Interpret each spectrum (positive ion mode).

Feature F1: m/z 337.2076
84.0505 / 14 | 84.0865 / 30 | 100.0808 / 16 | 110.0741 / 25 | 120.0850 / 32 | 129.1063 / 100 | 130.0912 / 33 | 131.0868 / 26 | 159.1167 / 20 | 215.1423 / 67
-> Small ions: 131.0868 C10H11+. RT = 2.5 min

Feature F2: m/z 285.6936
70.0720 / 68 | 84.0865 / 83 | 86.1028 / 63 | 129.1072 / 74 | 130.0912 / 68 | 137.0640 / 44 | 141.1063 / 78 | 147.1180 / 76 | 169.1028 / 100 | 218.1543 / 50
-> Unknown. RT = 2.5 min

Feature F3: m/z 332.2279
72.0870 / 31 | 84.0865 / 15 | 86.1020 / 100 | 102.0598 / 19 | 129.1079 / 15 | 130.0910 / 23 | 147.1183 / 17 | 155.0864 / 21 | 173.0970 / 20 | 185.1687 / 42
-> No confident match or formula. RT = 2.6 min

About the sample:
Source: Mus musculus
MS platform: impact
Preparation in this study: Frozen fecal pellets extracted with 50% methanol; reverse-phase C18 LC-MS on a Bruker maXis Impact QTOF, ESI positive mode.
Extract: 50% methanol
Treatment: Trypanosoma cruzi infection (CL+Luc)
Material: feces
Latitude and longitude as deposited: 32.84 N, 117.26 W
Infection phase: post
Health: Chagas disease (infected)
Method: LC-MS C18 positive ESI, maXis Impact
Time: day 64 post-infection
